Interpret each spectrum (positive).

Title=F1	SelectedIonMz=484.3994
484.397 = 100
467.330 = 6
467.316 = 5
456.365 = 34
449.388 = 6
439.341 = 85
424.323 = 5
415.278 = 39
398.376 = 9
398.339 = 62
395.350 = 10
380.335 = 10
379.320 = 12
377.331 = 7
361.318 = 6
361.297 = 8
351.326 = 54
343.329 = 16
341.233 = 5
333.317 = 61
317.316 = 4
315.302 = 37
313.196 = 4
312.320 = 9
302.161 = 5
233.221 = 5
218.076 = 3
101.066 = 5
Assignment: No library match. Candidate ion formulas, none certain: C28H54NO5+, score 0.50. Assuming C28H54NO5+: peaks explained: 439.341 C26H47O5+, 395.350 C25H47O3+, 379.320 C24H43O3+, 361.297 C20H41O5+, 351.326 C23H43O2+, 341.233 C19H33O5+, 333.317 C23H41O+. Neutral losses: C2H7N to 439.341. tR 242 s.

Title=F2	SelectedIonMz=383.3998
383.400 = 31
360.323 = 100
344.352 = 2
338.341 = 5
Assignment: Tentative composition C24H51N2O+. This scan alone may not settle the call. Some main peaks are unassigned, so the spectrum may be mixed. tR 271 s.

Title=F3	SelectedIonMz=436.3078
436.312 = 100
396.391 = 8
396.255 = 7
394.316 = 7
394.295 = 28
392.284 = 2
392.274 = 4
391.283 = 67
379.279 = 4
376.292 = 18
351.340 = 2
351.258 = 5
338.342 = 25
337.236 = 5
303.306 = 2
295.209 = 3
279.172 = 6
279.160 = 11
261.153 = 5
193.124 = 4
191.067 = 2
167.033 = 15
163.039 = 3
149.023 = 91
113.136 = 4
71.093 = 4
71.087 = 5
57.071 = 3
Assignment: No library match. Candidate ion formulas, none certain: C25H42NO5+, score 0.18. tR 273 s.

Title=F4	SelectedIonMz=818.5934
818.588 = 100 = precursor
800.577 = 17 = C44H83NO9P+ (H2O lost)
788.542 = 11 = C42H79NO10P+ (C2H6 lost)
718.498 = 1 = C38H73NO9P+
678.465 = 1
184.073 = 17 = C5H15NO4P+
Assignment: A weak lead: PC 36:2;O2, C44H84NO10P, [M+H]+. tR 263 s.

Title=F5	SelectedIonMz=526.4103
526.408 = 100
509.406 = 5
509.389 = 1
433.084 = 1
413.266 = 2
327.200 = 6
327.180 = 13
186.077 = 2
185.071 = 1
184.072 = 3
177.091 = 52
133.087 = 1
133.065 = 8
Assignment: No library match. Candidate ion formulas, none certain: C30H56NO6+, score 0.68. Assuming C30H56NO6+: main product ions: 327.180 C17H27O6+, 177.091 C11H13O2+, 133.065 C9H9O+. tR 259 s.

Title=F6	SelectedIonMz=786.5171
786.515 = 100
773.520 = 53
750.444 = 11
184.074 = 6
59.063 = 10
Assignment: Tentative composition C46H68N5O6+. Another ion of the same compound would help confirm this. tR 256 s.

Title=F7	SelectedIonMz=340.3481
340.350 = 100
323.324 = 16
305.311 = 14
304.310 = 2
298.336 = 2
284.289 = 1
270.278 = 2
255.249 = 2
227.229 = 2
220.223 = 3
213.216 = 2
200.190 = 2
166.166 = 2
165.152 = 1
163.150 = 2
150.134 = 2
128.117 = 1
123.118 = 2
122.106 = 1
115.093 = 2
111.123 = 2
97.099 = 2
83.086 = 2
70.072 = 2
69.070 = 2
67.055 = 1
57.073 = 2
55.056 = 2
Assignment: Tentative composition C22H44NO+. The selected precursor is its M+2 isotope peak. tR 272 s.

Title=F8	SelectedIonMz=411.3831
411.384 = 100 = precursor
394.324 = 1
394.299 = 3
393.374 = 20 = C26H49O2+ (H2O lost)
338.342 = 35
321.315 = 5 = C22H41O+ (C4H10O2 lost)
303.301 = 1
267.267 = 6 = C18H35O+
152.032 = 1
151.030 = 3
150.027 = 3
149.025 = 1
127.111 = 11 = C8H15O+
109.102 = 42 = C8H13+
88.113 = 2
81.072 = 1
74.098 = 4
74.061 = 1
67.057 = 7
57.073 = 4
Assignment: Tentative composition C26H51O3+. Another ion of the same compound would help confirm this. tR 276 s.

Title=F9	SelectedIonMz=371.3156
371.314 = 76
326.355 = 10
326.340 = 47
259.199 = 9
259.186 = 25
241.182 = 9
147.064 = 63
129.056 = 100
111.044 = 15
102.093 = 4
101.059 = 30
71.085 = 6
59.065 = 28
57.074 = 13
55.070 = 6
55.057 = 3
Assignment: Composition C22H43O4+; not identified further. This scan alone may not settle the call. tR 254 s.

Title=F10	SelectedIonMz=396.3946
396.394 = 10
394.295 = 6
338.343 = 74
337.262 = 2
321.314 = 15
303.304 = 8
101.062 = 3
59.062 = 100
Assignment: Tentative composition C24H50N3O+. Another ion of the same compound would help confirm this. Some main peaks are unassigned, so the spectrum may be mixed. tR 272 s.

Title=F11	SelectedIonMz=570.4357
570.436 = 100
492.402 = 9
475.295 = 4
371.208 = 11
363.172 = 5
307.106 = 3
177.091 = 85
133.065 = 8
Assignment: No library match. Candidate ion formulas, none certain: C32H60NO7+, score 0.40. tR 245 s.

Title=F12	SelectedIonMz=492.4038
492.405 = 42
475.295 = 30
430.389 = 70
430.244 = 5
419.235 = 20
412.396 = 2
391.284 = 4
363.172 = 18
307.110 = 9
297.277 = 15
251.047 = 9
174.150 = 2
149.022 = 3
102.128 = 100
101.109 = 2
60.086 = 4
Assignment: Tentative composition C30H54NO4+. This scan alone may not settle the call. tR 244 s.

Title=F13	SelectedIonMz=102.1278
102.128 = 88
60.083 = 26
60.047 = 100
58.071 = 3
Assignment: Tentative composition C6H16N+. Some main peaks are unassigned, so the spectrum may be mixed. tR 241 s.

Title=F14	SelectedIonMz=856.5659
856.569 = 100 = precursor
838.558 = 2 = C46H81NO10P+ (H2O lost)
820.555 = 1
803.583 = 1
803.541 = 9 = C43H80O11P+ (C3H3N lost)
413.265 = 26 = C19H42O7P+
184.073 = 12 = C5H15NO4P+
Assignment: Tentative composition C46H83NO11P+. tR 240 s.

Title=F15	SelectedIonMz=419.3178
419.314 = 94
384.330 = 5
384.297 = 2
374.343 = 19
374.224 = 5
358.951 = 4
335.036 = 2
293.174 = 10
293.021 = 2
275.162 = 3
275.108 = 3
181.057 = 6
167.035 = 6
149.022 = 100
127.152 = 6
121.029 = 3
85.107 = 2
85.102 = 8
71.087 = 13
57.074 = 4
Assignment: Tentative composition C26H43O4+. The call may need more than this one scan. tR 262 s.

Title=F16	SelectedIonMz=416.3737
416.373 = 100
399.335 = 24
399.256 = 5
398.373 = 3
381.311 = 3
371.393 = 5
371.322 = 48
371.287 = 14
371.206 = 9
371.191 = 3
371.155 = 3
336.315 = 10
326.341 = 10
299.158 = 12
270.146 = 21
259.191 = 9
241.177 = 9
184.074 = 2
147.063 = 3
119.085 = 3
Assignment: Tentative composition C24H50NO4+. This scan alone may not settle the call. tR 254 s.

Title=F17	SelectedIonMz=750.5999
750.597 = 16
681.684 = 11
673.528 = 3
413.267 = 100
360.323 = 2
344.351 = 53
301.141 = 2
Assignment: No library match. Candidate ion formulas, none certain: C41H85NO8P+, score 0.55. Top candidate: [M+H]+ of C41H84NO8P. Assuming C41H85NO8P+: main product ions: 413.267 C19H42O7P+, 344.351 C21H46NO2+. tR 274 s.

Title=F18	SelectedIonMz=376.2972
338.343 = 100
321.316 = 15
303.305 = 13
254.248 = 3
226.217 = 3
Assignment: Composition C22H43KNO+; not identified further. Another ion of the same compound would help confirm this. Some main peaks are unassigned, so the spectrum may be mixed. tR 272 s.

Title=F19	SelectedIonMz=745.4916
745.488 = 77 = precursor
728.462 = 12 = C44H62N3O6+ (NH3 lost)
672.401 = 2
559.469 = 3
219.174 = 100 = C15H23O+
163.111 = 4 = C11H15O+
Assignment: Tentatively CC(C)(C)c1cc(Cn2c(=O)n(Cc3cc(C(C)(C)C)c(O)c(C(C)(C)C)c3)c(=O)n(Cc3cc(C(C)(C)C)c(O)c(C(C)(C)C)c3)c2=O)ccc1O (C44H61N3O6, [M+NH4]+). Likely class: Benzene and substituted derivatives. tR 255 s.
Structure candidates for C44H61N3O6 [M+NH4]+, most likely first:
- CC(C)(C)c1cc(Cn2c(=O)n(Cc3cc(C(C)(C)C)c(O)c(C(C)(C)C)c3)c(=O)n(Cc3cc(C(C)(C)C)c(O)c(C(C)(C)C)c3)c2=O)ccc1O: 67%
- none of these: 33%

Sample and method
Species: Mus musculus
This injection: treatment: maternal control diet, no BPA; time: 10 months; material: plasma
Data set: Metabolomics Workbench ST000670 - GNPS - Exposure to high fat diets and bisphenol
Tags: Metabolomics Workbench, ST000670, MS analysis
